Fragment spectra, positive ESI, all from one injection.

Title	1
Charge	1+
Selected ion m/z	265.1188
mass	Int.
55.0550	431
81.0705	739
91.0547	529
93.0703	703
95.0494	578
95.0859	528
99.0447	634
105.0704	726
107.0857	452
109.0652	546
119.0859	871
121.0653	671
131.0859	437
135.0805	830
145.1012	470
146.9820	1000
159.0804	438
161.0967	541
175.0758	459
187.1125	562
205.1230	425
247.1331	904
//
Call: Tentative composition C13H17N2O4+. (p = 0.88). Retention 1.3 min.
Peak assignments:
- 55.0550: C4H7+
- 81.0705: C6H9+
- 91.0547: C7H7+
- 93.0703: C7H9+
- 95.0494: C6H7O+
- 95.0859: C7H11+
- 99.0447: C5H7O2+
- 105.0704: C8H9+
- 107.0857: C8H11+
- 109.0652: C7H9O+
- 119.0859: C9H11+
- 121.0653: C8H9O+
- 131.0859: C10H11+
- 135.0805: C9H11O+
- 145.1012: C11H13+
- 159.0804: C11H11O+
- 161.0967: C11H13O+
- 175.0758: C11H11O2+ (C2H6N2O2 lost)

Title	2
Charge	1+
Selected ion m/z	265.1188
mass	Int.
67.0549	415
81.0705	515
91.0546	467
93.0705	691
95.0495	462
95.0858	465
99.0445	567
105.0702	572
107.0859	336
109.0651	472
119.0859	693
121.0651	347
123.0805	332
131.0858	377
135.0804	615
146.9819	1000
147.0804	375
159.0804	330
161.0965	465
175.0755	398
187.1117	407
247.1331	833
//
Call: Tentative composition C13H17N2O4+. (p = 0.88). Retention 1.4 min.
Peak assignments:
- 67.0549: C5H7+
- 81.0705: C6H9+
- 91.0546: C7H7+
- 93.0705: C7H9+
- 95.0495: C6H7O+
- 95.0858: C7H11+
- 99.0445: C5H7O2+
- 105.0702: C8H9+
- 107.0859: C8H11+
- 109.0651: C7H9O+
- 119.0859: C9H11+
- 121.0651: C8H9O+
- 123.0805: C8H11O+
- 131.0858: C10H11+
- 135.0804: C9H11O+
- 147.0804: C10H11O+
- 159.0804: C11H11O+
- 161.0965: C11H13O+
- 175.0755: C11H11O2+ (C2H6N2O2 lost)

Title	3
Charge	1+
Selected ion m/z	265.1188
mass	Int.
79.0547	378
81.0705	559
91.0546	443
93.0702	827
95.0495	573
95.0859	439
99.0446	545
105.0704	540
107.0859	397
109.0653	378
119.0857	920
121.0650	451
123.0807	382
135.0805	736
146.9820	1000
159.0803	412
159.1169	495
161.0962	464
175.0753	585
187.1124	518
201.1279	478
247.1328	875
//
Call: Tentative composition C13H17N2O4+. This scan alone may not settle the call. (p = 0.83). Retention 1.4 min.
Structure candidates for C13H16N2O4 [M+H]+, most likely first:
- 17% Phenylacetylglutamine, NC(=O)CCC(NC(=O)Cc1ccccc1)C(=O)O
- 83% other
Peak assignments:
- 79.0547: C6H7+
- 81.0705: C6H9+
- 91.0546: C7H7+
- 93.0702: C7H9+
- 95.0495: C6H7O+
- 95.0859: C7H11+
- 99.0446: C5H7O2+
- 105.0704: C8H9+
- 107.0859: C8H11+
- 109.0653: C7H9O+
- 119.0857: C9H11+
- 121.0650: C8H9O+
- 123.0807: C8H11O+
- 135.0805: C9H11O+
- 159.0803: C11H11O+
- 159.1169: C12H15+
- 161.0962: C11H13O+
- 175.0753: C11H11O2+ (C2H6N2O2 lost)

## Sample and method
Source given for the study: chemicals
Mass spectrometer: Q Exactive Plus
Study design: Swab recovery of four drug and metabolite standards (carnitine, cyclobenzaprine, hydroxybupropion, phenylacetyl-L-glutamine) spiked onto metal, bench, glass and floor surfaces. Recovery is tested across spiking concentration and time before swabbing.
Sample metadata: material: carnitine; dose: 50 uM; time: 45 min; setting: Floor surface
Project: Swabbing Project Massive Documents data
